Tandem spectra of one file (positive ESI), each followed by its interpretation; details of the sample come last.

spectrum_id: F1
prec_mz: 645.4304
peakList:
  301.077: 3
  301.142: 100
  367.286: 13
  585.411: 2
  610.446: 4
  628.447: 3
Formula candidates: C38H62O6P+ (79% of fragment height). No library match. Eluted at 191 s.

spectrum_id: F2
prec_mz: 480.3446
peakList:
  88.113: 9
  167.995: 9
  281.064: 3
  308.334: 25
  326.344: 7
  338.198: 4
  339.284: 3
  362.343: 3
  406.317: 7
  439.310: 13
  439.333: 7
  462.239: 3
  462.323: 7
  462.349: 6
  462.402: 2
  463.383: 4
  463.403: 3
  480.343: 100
Low-mass fragments fit 88.113 C5H14N+. No confident formula. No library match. Eluted at 198 s.

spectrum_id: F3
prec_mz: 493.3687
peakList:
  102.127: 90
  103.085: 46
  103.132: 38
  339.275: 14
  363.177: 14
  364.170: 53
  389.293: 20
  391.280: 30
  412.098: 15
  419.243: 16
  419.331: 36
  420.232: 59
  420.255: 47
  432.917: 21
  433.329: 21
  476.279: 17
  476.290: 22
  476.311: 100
Low-mass fragments fit 102.127 C6H16N+. No confident formula. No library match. Eluted at 198 s.

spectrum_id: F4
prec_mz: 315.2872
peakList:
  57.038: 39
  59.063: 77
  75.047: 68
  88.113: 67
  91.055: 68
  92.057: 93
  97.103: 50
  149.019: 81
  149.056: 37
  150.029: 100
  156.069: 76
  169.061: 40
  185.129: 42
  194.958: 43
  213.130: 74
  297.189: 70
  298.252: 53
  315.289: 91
No confident formula. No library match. Eluted at 200 s.

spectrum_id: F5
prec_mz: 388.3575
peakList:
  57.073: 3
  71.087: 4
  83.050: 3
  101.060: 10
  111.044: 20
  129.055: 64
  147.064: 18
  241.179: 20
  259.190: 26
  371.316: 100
Low-mass fragments fit 111.044 C6H7O2+, 101.060 C5H9O2+. No confident formula. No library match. Eluted at 200 s.

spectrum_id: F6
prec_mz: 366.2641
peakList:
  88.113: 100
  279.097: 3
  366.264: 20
Ion formula probably C21H36NO4+. Eluted at 202 s.
Fragment ions: 366.264 = C21H36NO4+ (precursor) | 88.113 = C5H14N+

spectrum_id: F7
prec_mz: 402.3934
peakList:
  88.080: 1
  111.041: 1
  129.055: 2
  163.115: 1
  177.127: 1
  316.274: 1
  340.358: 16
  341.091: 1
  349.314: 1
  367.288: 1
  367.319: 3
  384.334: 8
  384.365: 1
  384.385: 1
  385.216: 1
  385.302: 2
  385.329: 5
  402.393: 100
The ion is C24H52NO3+. A better scan would help confirm this. Eluted at 203 s.

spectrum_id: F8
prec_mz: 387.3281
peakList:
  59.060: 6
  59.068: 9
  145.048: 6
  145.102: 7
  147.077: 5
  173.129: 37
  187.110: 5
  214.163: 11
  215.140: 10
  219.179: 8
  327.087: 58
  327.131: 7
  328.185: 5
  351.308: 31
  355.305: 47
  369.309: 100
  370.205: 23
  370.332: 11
Neutral losses: 2 H2O to 351.308. Low-mass fragments fit 145.102 C11H13+, 59.060 C2H7N2+. No confident formula. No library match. Eluted at 205 s.

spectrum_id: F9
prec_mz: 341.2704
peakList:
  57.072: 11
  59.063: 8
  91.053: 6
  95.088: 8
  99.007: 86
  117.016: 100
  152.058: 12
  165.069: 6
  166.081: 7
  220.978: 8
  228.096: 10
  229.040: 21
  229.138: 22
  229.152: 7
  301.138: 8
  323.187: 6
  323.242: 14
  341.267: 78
The ion is C20H37O4+. A better scan would help confirm this. Eluted at 207 s.

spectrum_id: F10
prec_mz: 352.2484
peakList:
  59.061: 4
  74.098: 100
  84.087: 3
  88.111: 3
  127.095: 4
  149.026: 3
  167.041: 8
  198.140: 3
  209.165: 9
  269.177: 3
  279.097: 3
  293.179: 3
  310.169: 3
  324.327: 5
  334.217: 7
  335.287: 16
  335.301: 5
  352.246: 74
Ion formula probably C20H34NO4+. A better scan would help confirm this. Eluted at 207 s.

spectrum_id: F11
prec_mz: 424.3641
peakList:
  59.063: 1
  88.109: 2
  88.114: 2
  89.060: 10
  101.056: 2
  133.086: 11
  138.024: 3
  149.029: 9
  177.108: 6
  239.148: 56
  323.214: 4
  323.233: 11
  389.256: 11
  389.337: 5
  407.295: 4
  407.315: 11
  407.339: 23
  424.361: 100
[M+NH4]+ of C22H46O6; a weak lead is Laureth-5, CCCCCCCCCCCCOCCOCCOCCOCCOCCO or something close to it. A better scan would help confirm this. Eluted at 208 s.
Chance of each structure for C22H46O6 [M+NH4]+: Laureth-5, CCCCCCCCCCCCOCCOCCOCCOCCOCCO: 67% | CCCCCCCCC(C)CCOCCOCCOCCOCCOCCO: 3% | other: 30%
Fragment ions: 424.361 = C22H50NO6+ (precursor) | 239.148 = C10H23O6+

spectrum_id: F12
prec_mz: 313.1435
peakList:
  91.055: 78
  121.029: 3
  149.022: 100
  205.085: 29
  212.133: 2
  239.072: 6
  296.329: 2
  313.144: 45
Likely Benzyl butyl phthalate, CCCCOC(=O)c1ccccc1C(=O)OCc1ccccc1 or a close isomer (C19H20O4, [M+H]+). Eluted at 210 s.
Chance of each structure for C19H20O4 [M+H]+: Benzyl butyl phthalate, CCCCOC(=O)c1ccccc1C(=O)OCc1ccccc1: 45% | other: 55%
Fragment ions: 313.144 = C19H21O4+ (precursor) | 205.085 = C12H13O3+ | 149.022 = C8H5O3+ | 91.055 = C7H7+

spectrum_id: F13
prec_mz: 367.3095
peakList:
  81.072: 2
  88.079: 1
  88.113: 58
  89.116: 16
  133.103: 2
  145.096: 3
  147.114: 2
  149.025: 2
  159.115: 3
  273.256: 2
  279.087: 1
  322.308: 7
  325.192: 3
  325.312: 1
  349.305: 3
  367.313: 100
Low-mass fragments fit 145.096 C6H13N2O2+, 88.113 C5H14N+. Formula candidates: C25H39N2+ (31% of fragment height). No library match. Eluted at 211 s.

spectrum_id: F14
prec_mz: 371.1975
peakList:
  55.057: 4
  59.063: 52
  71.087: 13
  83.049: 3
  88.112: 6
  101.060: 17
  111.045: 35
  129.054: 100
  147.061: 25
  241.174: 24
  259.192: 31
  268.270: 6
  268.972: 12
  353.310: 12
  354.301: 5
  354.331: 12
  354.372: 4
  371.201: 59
Low-mass fragments fit 101.060 C5H9O2+, 88.112 C5H14N+. No confident formula. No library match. Eluted at 212 s.

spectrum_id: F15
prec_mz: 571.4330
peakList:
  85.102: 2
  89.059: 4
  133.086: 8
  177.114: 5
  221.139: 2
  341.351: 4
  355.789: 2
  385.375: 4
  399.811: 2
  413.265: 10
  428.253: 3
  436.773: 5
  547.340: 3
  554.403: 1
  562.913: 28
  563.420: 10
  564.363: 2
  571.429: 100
Low-mass fragments fit 133.086 C6H13O3+, 89.059 C4H9O2+, 85.102 C6H13+. Often a marker: 133.086 (polyethylene glycol unit); isomers are possible. No confident formula. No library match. Eluted at 213 s.

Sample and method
Organism: Mus musculus
Material: macrophages
Method: QTOF positive mode
Genotype: wild type
Treatment: palmitate + oleate
Study: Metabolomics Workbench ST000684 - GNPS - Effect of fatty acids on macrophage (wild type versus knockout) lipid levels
